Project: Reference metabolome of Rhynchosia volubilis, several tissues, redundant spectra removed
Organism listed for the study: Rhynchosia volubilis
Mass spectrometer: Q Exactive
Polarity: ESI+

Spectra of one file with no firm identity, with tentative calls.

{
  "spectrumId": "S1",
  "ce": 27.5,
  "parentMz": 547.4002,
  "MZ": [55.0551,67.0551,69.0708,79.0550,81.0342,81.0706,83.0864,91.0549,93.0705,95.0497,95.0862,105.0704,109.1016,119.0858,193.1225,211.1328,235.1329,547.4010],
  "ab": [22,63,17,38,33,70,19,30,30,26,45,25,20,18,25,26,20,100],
  "assignment": ["C4H7+","C5H7+","C5H9+","C6H7+","C5H5O+","C6H9+","C6H11+","C7H7+","C7H9+","C6H7O+","C7H11+","C8H9+","C8H13+","C9H11+","C12H17O2+","C12H19O3+","C14H19O3+","precursor"]
}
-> Best ion formula, uncertain: C33H55O6+.

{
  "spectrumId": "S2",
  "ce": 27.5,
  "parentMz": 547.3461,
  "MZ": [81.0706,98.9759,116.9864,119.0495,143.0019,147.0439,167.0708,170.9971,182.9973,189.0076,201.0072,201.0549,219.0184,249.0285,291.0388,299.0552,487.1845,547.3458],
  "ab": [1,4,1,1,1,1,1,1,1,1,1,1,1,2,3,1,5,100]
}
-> Fragments with one fitting formula: 167.0708 C9H11O3+. No confident formula. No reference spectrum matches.

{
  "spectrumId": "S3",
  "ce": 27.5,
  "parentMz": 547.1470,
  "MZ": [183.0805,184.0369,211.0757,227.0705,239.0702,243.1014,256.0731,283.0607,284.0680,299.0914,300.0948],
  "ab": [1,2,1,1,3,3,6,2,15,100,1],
  "assignment": ["","","","","","","","","C16H12O5+•","C17H15O5+",""]
}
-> Tentatively 6''-O-Malonylwistin, COc1ccc(-c2coc3cc(OC4OC(COC(=O)CC(=O)O)C(O)C(O)C4O)c(OC)cc3c2=O)cc1 or a related isomer (C26H26O13, [M+H]+).
Structure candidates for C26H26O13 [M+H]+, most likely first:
  6''-O-Malonylwistin, COc1ccc(-c2coc3cc(OC4OC(COC(=O)CC(=O)O)C(O)C(O)C4O)c(OC)cc3c2=O)cc1 0.60
  not listed 0.40

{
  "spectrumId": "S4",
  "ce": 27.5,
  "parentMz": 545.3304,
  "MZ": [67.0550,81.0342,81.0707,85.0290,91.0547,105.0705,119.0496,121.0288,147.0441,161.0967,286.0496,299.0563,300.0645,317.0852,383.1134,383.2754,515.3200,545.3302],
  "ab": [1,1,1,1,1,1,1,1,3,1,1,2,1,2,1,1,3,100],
  "assignment": ["C5H7+","C5H5O+","C6H9+","C4H5O2+","C7H7+","C8H9+","C8H7O+","C7H5O2+","C9H7O2+","C11H13O+","","","","C11H18NaO9+","","","C25H48NaO9+ (loss of CH2O)","precursor"]
}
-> Best ion formula, uncertain: C26H50NaO10+. This spectrum alone may not be enough to confirm it.
Structure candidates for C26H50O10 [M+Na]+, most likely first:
  CCCCCCCCCCCC(=O)OCCOCCOCCOCCOCCOCCOCC(=O)O 0.40
  not listed 0.60

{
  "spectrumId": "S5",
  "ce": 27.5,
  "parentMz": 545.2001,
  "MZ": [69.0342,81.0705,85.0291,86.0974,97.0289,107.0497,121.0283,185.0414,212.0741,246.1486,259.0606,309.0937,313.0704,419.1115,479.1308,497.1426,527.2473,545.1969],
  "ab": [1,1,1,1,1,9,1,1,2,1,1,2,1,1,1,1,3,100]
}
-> Fragments with one fitting formula: 121.0283 C7H5O2+, 107.0497 C7H7O+, 97.0289 C5H5O2+, 81.0705 C6H9+. No confident formula. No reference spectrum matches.

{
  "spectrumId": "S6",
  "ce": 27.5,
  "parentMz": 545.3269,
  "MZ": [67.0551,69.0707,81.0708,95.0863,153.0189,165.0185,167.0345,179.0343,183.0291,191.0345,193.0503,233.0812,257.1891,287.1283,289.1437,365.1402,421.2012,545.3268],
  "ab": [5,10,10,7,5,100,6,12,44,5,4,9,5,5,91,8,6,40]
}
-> Formula candidates: C35H45O5+ (score 0.66, explains 73%). The first would be C35H44O5 as [M+H]+. Assuming C35H45O5+: fragments: 421.2012 C26H29O5+, 289.1437 C17H21O4+, 287.1283 C17H19O4+, 233.0812 C13H13O4+, 193.0503 C10H9O4+, 191.0345 C10H7O4+, 183.0291 C8H7O5+, 179.0343 C9H7O4+, 167.0345 C8H7O4+, 165.0185 C8H5O4+, 153.0189 C7H5O4+, 95.0863 C7H11+, 81.0708 C6H9+, 69.0707 C5H9+, 67.0551 C5H7+. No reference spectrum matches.

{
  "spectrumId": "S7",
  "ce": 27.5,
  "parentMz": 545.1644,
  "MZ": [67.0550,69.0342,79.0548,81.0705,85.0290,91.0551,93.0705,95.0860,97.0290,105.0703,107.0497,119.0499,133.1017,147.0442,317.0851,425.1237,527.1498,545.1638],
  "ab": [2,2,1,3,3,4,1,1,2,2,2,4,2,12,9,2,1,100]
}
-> Fragments with one fitting formula: 133.1017 C10H13+, 107.0497 C7H7O+, 105.0703 C8H9+, 97.0290 C5H5O2+, 95.0860 C7H11+, 93.0705 C7H9+, 85.0290 C4H5O2+, 79.0548 C6H7+. No confident formula. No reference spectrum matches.

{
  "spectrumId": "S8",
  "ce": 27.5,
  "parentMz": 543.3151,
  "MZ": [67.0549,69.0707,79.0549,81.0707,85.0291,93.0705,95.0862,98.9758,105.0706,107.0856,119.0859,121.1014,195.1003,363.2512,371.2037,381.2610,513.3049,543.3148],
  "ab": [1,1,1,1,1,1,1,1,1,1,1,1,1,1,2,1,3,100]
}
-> Neutral losses: CH2O to 513.3049, C6H12O6 to 363.2512. Fragments with one fitting formula: 121.1014 C9H13+, 119.0859 C9H11+, 107.0856 C8H11+, 93.0705 C7H9+. No confident formula. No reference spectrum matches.
